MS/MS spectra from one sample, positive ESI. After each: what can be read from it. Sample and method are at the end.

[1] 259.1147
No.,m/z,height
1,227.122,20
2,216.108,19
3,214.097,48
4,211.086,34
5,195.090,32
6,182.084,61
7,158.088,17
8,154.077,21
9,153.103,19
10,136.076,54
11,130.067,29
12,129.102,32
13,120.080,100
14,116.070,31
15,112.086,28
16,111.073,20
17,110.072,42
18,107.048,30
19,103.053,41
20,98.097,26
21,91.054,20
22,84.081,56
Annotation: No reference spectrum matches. No confident formula. Precursor loses HNCO to 216.108. Small ions: 116.070 C5H10NO2+, 98.097 C6H12N+, 84.081 C5H10N+. Possible markers: 84.081 (lysine or pipecolate immonium). Elutes at 131 s.

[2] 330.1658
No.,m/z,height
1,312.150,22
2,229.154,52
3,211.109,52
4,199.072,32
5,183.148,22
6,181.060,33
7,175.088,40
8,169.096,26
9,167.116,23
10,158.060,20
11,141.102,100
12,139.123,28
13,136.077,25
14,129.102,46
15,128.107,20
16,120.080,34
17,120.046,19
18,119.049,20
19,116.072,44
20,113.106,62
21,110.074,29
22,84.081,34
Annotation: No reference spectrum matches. Formula candidates: C14H24N3O6+ (96% of fragment height). Small ions: 116.072 C5H10NO2+, 113.106 C6H13N2+, 84.081 C5H10N+. Possible markers: 84.081 (lysine or pipecolate immonium). Elutes at 130 s.

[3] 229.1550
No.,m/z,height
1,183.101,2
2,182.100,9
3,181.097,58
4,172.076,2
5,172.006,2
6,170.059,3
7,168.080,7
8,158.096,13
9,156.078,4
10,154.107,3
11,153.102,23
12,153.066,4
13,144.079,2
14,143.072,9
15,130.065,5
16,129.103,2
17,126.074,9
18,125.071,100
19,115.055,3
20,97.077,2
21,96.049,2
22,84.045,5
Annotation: Best ion formula, uncertain: C11H21N2O3+. Elutes at 134 s.
Annotated peaks: 181.097 = C9H13N2O2+ (C2H8O lost); 158.096 = C11H12N+ (H9NO3 lost); 153.102 = C8H13N2O+ (C3H8O2 lost); 143.072 = C7H11O3+ (C4H10N2 lost); 130.065 = C9H8N+ (C2H13NO3 lost); 125.071 = C6H9N2O+ (C5H12O2 lost); 84.045 = C4H6NO+ (C7H15NO2 lost)

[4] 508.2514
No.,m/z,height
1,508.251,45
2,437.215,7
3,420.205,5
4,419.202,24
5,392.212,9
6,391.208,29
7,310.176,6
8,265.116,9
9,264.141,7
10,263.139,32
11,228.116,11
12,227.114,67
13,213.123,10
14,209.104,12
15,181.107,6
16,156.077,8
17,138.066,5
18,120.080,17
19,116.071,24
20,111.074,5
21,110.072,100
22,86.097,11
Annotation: Likely formula C22H33N7O7 ([M+H]+, ion C22H34N7O7+). Elutes at 135 s.
Structure candidates for C22H33N7O7 [M+H]+, most likely first: 21% CCC(C)C(NC(=O)CNC(=O)C1CCC(=O)N1)C(=O)NC(Cc1cnc[nH]1)C(=O)NC(C)C(=O)O (in silico); 79% not listed
Annotated peaks: 508.251 = C22H34N7O7+ precursor; 437.215 = C19H29N6O6+ (C3H5NO lost); 419.202 = C19H27N6O5+ (C3H7NO2 lost); 391.208 = C18H27N6O4+ (C4H7NO3 lost); 263.139 = C14H19N2O3+; 213.123 = C10H17N2O3+; 156.077 = C6H10N3O2+; 138.066 = C6H8N3O+; 120.080 = C8H10N+; 116.071 = C5H10NO2+; 110.072 = C5H8N3+; 86.097 = C5H12N+

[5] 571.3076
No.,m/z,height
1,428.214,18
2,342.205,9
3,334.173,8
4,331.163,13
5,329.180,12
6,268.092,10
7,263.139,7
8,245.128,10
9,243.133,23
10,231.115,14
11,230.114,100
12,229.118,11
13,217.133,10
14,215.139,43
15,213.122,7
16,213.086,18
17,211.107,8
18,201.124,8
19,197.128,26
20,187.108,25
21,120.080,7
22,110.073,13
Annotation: Likely formula C25H42N6O9 ([M+H]+, ion C25H43N6O9+). A better scan would help confirm this. Elutes at 126 s.
Structure candidates for C25H42N6O9 [M+H]+, most likely first: 40% CCC(C)C(NC(=O)C(N)CCC(=O)O)C(=O)NC(C(=O)N1CCCC1C(=O)NC(CC(N)=O)C(=O)O)C(C)C; 60% not listed
Annotated peaks: 263.139 = C14H19N2O3+; 245.128 = C14H17N2O2+; 230.114 = C9H16N3O4+; 217.133 = C13H17N2O+; 215.139 = C10H19N2O3+; 211.107 = C10H15N2O3+; 201.124 = C9H17N2O3+; 197.128 = C10H17N2O2+; 187.108 = C8H15N2O3+; 120.080 = C8H10N+

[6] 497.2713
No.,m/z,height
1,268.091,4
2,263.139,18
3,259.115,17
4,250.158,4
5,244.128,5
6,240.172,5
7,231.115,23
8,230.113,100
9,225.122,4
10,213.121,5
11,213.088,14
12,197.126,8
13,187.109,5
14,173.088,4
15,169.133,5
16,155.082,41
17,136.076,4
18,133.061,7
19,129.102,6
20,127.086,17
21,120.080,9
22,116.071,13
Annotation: Best ion formula, uncertain: C22H37N6O7+. Elutes at 125 s.
Annotated peaks: 263.139 = C14H19N2O3+; 244.128 = C10H18N3O4+; 230.113 = C9H16N3O4+; 187.109 = C8H15N2O3+; 169.133 = C9H17N2O+; 155.082 = C7H11N2O2+; 136.076 = C8H10NO+; 133.061 = C4H9N2O3+; 129.102 = C6H13N2O+; 127.086 = C6H11N2O+; 120.080 = C8H10N+; 116.071 = C5H10NO2+

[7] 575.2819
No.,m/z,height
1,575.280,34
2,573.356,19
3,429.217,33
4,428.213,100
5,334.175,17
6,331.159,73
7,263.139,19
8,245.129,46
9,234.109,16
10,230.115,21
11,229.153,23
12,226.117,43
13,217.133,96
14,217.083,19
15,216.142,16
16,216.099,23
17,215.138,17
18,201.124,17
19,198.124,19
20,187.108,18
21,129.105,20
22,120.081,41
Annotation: [M+H]+ of C27H38N6O8; probably NC(=O)CCC(NC(=O)C1CCCN1C(=O)C1CCCN1C(=O)C(N)Cc1ccccc1)C(=O)NC(CO)C(=O)O or a near isomer. Likely class: Polypeptides. Elutes at 123 s.
Structure candidates for C27H38N6O8 [M+H]+, most likely first: 73% NC(=O)CCC(NC(=O)C1CCCN1C(=O)C1CCCN1C(=O)C(N)Cc1ccccc1)C(=O)NC(CO)C(=O)O; 27% not listed
Annotated peaks: 575.280 = C27H39N6O8+ precursor; 263.139 = C14H19N2O3+; 245.129 = C14H17N2O2+; 234.109 = C8H16N3O5+; 230.115 = C9H16N3O4+; 229.153 = C11H21N2O3+; 217.133 = C13H17N2O+; 216.099 = C8H14N3O4+; 215.138 = C10H19N2O3+; 201.124 = C9H17N2O3+; 198.124 = C9H16N3O2+; 187.108 = C8H15N2O3+; 120.081 = C8H10N+

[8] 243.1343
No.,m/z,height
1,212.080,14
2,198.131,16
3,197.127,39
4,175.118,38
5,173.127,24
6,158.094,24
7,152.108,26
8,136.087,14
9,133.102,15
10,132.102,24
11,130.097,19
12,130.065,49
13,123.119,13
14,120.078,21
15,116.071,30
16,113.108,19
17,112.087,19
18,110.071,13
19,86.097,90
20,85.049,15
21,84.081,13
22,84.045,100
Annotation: Likely formula C11H18N2O4 ([M+H]+, ion C11H19N2O4+). Likely class: Carboxylic acids and derivatives. Elutes at 127 s.
Structure candidates for C11H18N2O4 [M+H]+, most likely first: 14% Pyroglutamylleucine, CC(C)CC(NC(=O)C1CCC(=O)N1)C(=O)O; 4% 2-[(5-oxopyrrolidine-2-carbonyl)amino]hexanoic acid, CCCCC(NC(=O)C1CCC(=O)N1)C(=O)O; 82% not listed
Annotated peaks: 197.127 = C10H17N2O2+ (CH2O2 lost); 173.127 = C8H17N2O2+ (C3H2O2 lost); 152.108 = C9H14NO+ (C2H5NO3 lost); 133.102 = C10H13+ (CH6N2O4 lost); 132.102 = C6H14NO2+ (C5H5NO2 lost); 130.065 = C9H8N+ (C2H11NO4 lost); 116.071 = C5H10NO2+ (C6H9NO2 lost); 113.108 = C6H13N2+ (C5H6O4 lost); 86.097 = C5H12N+ (C6H7NO4 lost); 84.081 = C5H10N+ (C6H9NO4 lost); 84.045 = C4H6NO+ (C7H13NO3 lost)

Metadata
Source given for the study: environmental samples
MS platform: maXis
Preparation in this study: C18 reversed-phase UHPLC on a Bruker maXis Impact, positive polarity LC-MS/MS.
Setting: cave
Material: bacterial isolate
Title: Cave Bacteria Metabolic Profiling
